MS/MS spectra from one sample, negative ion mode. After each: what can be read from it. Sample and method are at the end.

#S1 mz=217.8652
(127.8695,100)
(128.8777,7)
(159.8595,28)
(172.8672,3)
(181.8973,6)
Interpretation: Likely inorganic or metal-containing ion. (p = 0.80). Elutes at 0.5 min.

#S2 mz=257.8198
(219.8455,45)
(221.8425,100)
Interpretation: Likely inorganic or metal-containing ion. A better scan would help confirm this. (p = 0.78). Elutes at 0.8 min.

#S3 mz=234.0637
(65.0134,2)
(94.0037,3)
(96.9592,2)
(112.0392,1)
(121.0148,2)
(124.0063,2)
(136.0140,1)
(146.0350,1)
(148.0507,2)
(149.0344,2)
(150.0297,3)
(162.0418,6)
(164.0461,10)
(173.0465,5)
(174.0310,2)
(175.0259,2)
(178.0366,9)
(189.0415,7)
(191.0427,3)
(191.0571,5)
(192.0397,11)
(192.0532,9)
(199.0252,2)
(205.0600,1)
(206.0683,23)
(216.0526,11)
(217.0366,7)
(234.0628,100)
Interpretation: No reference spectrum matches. No confident formula. Precursor loses C2H2O to 192.0532. Small ions: 173.0465 C7H9O5-. Elutes at 1.2 min.

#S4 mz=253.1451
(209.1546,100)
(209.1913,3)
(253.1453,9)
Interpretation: Ion formula C14H21O4-; adduct and structure open. A better scan would help confirm this. Elutes at 1.5 min.

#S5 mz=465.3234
(57.0335,4)
(78.0598,4)
(139.0891,4)
(219.0871,18)
(310.9638,6)
(403.3263,4)
(429.9977,5)
(435.3117,71) C26H43O5- (CH2O lost)
(447.3130,15) C27H43O5- (H2O lost)
(465.3237,100) C27H45O6- precursor
Interpretation: Tentatively CC(CCCC(CO)C(=O)O)C1CCC2C3C(O)CC4CC(O)CCC4(C)C3CC(O)C12C or a related isomer (C27H46O6, [M-H]-). (p = 0.59). Elutes at 1.6 min.
Structure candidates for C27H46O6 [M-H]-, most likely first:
- 0.22 CCC1C(O)C2C(CC(O)C3(C)C(C(C)CC(CO)C(=O)O)CCC23)C2(C)CCC(O)CC12
- 0.15 CC(CCCC(CO)C(=O)O)C1CCC2C3C(O)CC4CC(O)CCC4(C)C3CC(O)C12C
- 0.11 CC(CCCC(CO)C(=O)O)C1CCC2C3CC(O)C4CC(O)CCC4(C)C3CC(O)C12C
- 0.52 not listed

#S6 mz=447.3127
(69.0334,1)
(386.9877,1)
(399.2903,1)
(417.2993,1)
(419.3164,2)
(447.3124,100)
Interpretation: Tentative composition C27H43O5-. This ion alone may not settle the call. Elutes at 1.6 min.

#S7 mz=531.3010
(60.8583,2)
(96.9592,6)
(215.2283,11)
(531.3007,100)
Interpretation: Tentative composition C27H47O8S-. A better scan would help confirm this. Elutes at 1.9 min.

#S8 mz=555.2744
(59.0129,18)
(78.9580,14)
(152.9951,39)
(199.1510,8) C15H19-
(216.8479,54)
(216.8739,18)
(283.2439,61) C21H31-
(286.3279,11)
(327.2335,100)
(555.2717,16) C28H44O9P- precursor
Interpretation: Likely the lipid LPG 22:6 (C28H45O9P, [M-H]-). A better scan would help confirm this. (p = 0.80). Elutes at 2.1 min.

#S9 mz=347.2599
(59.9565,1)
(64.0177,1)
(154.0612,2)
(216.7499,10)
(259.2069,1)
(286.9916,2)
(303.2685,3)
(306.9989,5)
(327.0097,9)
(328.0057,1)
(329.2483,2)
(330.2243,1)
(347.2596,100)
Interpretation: Likely formula C22H36O3 ([M-H]-, ion C22H35O3-). Elutes at 2.1 min.

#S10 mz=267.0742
(98.9550,3)
(135.0305,100) C4H7O5- (C6H4N4 lost)
(267.0740,45) C10H11N4O5- precursor
Interpretation: Likely Inosine, O=c1nc[nH]c2c1ncn2C1OC(CO)C(O)C1O (C10H12N4O5, [M-H]-). Class: Purine nucleosides. (p = 0.78). Elutes at 2.2 min.
Structure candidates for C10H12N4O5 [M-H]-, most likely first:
- 0.78 Inosine, O=c1nc[nH]c2c1ncn2C1OC(CO)C(O)C1O
- 0.07 Allopurinol riboside, OCC1OC(n2ncc3c(O)ncnc32)C(O)C1O
- 0.03 2-(hydroxymethyl)-5-(7H-purin-6-yloxy)oxolane-3,4-diol, OCC1OC(Oc2ncnc3nc[nH]c23)C(O)C1O
- 0.12 not listed

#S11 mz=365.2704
(216.2432,8)
(321.2804,3)
(347.2596,100) C22H35O3- (H2O lost)
(365.2708,49) C22H37O4- precursor
Interpretation: Tentative composition C22H37O4-. (p = 0.68). Elutes at 2.2 min.
Structure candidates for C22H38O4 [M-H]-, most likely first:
- 0.06 8,13-dimethylicosa-8,12-dienedioic acid, CC(=CCCC=C(C)CCCCCCC(=O)O)CCCCCCC(=O)O
- 0.06 CCCCCCC1C=CC(CCCCCCCC(=O)O)C(CC(=O)O)C1
- 0.04 CCCCCCC1C=CC(CCCCCCCC(=O)O)CC1CC(=O)O
- 0.84 not listed

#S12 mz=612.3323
(59.0128,9)
(152.9945,9)
(166.1620,6)
(200.8880,6)
(215.2268,87)
(242.0798,9)
(283.2433,44) C21H31-
(327.2333,100)
(365.6733,7)
(487.2485,6) C24H40O8P- (C7H11NO lost)
(516.4469,7)
(552.3113,23) C29H47NO7P- (C2H4O2 lost)
Interpretation: Tentative composition C31H51NO9P-. (p = 0.71). Elutes at 2.3 min.

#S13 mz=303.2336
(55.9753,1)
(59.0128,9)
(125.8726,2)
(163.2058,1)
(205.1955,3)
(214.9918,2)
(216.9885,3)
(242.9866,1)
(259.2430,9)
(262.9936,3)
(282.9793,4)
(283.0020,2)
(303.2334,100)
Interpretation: Ion formula C20H31O2-; adduct and structure open. Elutes at 2.5 min.

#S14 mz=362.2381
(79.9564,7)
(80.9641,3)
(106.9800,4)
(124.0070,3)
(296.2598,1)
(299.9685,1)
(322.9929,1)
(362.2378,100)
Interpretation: Tentative composition C18H36NO4S-. The call may need more than this one scan. Elutes at 2.8 min.

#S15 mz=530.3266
(78.9582,4)
(215.1096,10) C14H15O2-
(224.0699,4)
(305.2491,100) C20H33O2-
Interpretation: Likely formula C27H50NO7P ([M-H]-, ion C27H49NO7P-). Class: Glycerophospholipids. (p = 0.95). Elutes at 2.8 min.
Structure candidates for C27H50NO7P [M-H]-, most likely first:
- 0.12 CCCCCCCCC=CCC=CCC=CCCCC(=O)OCC(O)COP(=O)(O)OCCN(C)C (in silico)
- 0.88 not listed

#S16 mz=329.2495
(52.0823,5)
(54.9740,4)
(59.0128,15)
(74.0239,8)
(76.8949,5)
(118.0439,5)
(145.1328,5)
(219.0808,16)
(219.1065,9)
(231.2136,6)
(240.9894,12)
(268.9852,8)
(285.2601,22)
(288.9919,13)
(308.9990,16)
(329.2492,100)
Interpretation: Likely the lipid FA 22:5 (C22H34O2, [M-H]-). Elutes at 2.9 min.

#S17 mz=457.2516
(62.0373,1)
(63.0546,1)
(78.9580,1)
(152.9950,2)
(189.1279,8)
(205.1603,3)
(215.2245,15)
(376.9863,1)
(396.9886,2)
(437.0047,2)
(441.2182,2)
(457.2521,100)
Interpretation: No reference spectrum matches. No confident formula. Elutes at 2.9 min.

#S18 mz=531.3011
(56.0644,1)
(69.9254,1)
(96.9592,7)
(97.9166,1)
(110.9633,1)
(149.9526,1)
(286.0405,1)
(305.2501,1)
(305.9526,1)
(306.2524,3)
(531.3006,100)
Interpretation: Tentative composition C27H47O8S-. A better scan would help confirm this. Elutes at 3.0 min.

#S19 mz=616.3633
(60.9290,24)
(84.1120,9)
(162.8391,9)
(208.8862,12)
(301.7094,21)
(331.2649,100) C22H35O2-
(388.8139,10)
(602.0461,9)
Interpretation: Likely the lipid LPC 22:4 (C30H54NO7P, [M+HCOO]-). (p = 0.76). Elutes at 3.2 min.

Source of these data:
Source: Danio rerio
Instrument: Thermo Q Exactive HF-X Orbitrap
Study design: Lipidomics of skeletal muscle from zebrafish lacking Tango2, a gene mutated in human episodic rhabdomyolysis, compared with wild-type siblings. The study asks how Tango2 deficiency alters glycerolipid composition at the basal state.
Time: 4 weeks
Method: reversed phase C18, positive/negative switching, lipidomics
Material: muscle
Genotype: wild type
Run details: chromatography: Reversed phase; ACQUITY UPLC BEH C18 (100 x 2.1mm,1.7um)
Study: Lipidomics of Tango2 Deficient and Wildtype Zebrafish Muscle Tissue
